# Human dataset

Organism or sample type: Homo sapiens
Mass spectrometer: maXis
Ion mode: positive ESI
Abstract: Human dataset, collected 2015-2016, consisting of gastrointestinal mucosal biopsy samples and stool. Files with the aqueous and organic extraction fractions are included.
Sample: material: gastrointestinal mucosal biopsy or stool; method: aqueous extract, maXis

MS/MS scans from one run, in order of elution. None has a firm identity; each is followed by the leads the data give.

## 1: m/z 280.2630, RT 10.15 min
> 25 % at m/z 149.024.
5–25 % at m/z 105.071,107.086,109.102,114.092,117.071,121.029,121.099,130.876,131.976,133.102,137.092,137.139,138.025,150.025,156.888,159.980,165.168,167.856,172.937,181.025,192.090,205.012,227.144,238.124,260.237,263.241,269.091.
Ion formula probably C18H34NO+. Some main peaks are unassigned, so the spectrum may be mixed.

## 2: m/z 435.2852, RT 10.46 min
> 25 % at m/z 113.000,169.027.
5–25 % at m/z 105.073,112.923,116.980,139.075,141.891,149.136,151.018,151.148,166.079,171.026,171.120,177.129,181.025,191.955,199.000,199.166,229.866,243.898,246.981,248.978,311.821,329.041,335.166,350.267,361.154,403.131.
Ion formula probably C22H44O6P+. This scan alone may not settle the call.

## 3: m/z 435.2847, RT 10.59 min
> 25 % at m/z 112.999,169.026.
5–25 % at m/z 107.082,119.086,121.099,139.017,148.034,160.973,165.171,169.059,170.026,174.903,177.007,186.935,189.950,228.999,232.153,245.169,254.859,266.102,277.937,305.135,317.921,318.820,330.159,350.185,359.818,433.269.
Ion C22H44O6P+, likely [M+H]+ of C22H43O6P; structure open. This scan alone may not settle the call.
Fragment ions: 112.999 CH6O4P+ | 119.086 C9H11+ | 169.026 C4H10O5P+
Structure candidates for C22H43O6P [M+H]+, most likely first: CCCCCCCCC=CCCCCCCC=COCC(O)COP(=O)(O)OC (in silico) 0.12 | other 0.88

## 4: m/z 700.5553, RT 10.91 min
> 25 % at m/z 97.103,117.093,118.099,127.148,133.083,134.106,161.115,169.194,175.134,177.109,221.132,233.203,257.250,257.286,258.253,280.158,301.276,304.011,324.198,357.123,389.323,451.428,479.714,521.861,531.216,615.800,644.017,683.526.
Ion formula probably C36H78NO11+. This scan alone may not settle the call.

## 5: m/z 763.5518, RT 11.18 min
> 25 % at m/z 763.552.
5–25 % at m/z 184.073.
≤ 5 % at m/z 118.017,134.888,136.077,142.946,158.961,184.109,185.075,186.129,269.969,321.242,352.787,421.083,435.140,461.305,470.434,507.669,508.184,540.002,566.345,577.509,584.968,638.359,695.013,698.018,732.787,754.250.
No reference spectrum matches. No formula scored well.

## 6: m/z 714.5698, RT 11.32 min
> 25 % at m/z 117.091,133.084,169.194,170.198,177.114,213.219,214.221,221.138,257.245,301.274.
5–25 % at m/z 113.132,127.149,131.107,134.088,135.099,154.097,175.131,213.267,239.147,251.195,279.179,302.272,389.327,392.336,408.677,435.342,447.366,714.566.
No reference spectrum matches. No formula scored well. Fragments with one fitting formula: 169.194 C12H25+, 131.107 C7H15O2+, 113.132 C8H17+.

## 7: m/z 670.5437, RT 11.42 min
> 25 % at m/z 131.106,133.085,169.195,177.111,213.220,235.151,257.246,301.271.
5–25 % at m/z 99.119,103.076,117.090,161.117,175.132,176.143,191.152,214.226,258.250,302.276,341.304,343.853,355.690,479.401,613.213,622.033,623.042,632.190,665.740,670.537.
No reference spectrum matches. No formula scored well. Fragments with one fitting formula: 169.195 C12H25+, 103.076 C5H11O2+.

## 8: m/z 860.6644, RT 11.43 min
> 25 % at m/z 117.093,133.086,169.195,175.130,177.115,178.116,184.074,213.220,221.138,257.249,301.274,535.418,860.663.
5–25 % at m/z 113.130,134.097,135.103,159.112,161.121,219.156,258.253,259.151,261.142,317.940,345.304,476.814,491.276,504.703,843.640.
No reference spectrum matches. No formula scored well. Precursor loses NH3 to 843.640. Fragments with one fitting formula: 169.195 C12H25+, 134.097 C9H12N+.

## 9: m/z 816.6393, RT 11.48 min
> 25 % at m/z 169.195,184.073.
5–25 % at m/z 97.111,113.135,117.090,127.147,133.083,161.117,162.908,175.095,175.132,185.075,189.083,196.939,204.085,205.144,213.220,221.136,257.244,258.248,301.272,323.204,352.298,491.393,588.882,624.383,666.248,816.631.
A weak lead: PC 38:1, C46H90NO8P, [M+H]+. This scan alone may not settle the call.
Fragment ions: 117.090 C6H13O2+ | 127.147 C9H19+ | 161.117 C8H17O3+ | 169.195 C12H25+ | 175.095 C8H15O4+ | 175.132 C9H19O3+ | 184.073 C5H15NO4P+ | 204.085 C8H14NO5+ | 205.144 C10H21O4+ | 213.220 C14H29O+ | 301.272 C18H37O3+

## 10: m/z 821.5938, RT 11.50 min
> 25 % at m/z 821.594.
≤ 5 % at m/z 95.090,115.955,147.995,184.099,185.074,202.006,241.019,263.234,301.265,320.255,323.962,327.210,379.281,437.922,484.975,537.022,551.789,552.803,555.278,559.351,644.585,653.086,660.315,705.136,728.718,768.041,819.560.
Ion formula probably C46H87NaO8P+. Another ion of the same compound would help confirm this.

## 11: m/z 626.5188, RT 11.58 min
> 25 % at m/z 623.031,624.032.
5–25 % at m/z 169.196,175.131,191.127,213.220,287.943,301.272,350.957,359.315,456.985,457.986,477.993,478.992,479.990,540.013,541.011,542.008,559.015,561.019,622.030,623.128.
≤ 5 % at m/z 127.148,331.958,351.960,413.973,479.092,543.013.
Ion formula probably C33H72NO9+. Some main peaks are unassigned, so the spectrum may be mixed.

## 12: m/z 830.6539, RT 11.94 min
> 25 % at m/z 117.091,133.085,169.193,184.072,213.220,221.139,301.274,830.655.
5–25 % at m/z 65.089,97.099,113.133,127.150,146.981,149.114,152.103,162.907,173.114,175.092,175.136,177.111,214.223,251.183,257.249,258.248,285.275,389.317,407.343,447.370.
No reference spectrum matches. No formula scored well. Fragments with one fitting formula: 169.193 C12H25+, 113.133 C8H17+.

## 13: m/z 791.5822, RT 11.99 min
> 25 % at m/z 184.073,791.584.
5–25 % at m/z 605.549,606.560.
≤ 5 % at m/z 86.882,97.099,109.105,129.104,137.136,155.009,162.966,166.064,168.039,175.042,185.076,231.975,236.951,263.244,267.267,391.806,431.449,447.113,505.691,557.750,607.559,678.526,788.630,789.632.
Ion formula probably C46H81NO7P+. What was isolated is the M+1 isotope of that ion.

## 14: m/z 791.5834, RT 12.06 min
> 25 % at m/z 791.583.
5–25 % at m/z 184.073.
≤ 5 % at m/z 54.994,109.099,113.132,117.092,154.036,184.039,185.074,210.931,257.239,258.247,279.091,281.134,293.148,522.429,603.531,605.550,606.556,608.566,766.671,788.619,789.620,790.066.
Ion formula probably C46H81NO7P+. What was isolated is the M+1 isotope of that ion.

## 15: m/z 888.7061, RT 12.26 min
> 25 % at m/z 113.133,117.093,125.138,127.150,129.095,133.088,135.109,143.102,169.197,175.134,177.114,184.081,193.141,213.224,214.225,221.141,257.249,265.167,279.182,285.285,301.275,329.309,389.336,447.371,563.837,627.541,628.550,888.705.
Ion formula probably C57H94NO6+.

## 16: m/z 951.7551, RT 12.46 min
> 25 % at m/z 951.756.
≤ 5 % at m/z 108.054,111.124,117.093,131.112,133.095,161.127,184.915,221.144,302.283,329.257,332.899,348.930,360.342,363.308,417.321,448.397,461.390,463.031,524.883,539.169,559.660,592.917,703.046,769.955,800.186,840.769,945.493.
Ion formula probably C55H104N2O8P+. This scan alone may not settle the call.

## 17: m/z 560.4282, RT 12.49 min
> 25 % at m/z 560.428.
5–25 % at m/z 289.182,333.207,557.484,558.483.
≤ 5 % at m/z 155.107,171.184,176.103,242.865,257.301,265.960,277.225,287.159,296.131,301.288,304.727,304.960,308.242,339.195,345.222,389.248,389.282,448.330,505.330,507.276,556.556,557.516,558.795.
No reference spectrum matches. No formula scored well. Fragments with one fitting formula: 171.184 C10H23N2+, 155.107 C9H15O2+.

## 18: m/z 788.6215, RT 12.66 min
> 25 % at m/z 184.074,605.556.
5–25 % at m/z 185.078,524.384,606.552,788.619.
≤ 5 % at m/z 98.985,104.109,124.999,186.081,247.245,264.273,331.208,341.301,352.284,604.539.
Ion C44H87NO8P+, likely [M+H]+ of C44H86NO8P; structure open. Class: Glycerophospholipids.
Fragment ions: 124.999 C2H6O4P+ | 606.552 C35H77NO4P+ (C9H10O4 lost) | 788.619 C44H87NO8P+ (precursor)

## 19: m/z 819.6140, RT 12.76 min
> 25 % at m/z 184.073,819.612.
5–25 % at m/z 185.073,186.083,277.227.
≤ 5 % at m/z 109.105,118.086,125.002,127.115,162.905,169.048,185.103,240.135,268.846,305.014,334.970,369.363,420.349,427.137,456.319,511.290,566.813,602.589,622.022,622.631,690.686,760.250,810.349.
A weak lead: PC 36:2;O, C44H84NO9P, [M+NH4]+. This scan alone may not settle the call.
Fragment ions: 118.086 C5H12NO2+ | 169.048 C8H9O4+ | 184.073 C5H15NO4P+ | 240.135 C9H23NO4P+ | 819.612 C44H88N2O9P+ (precursor)
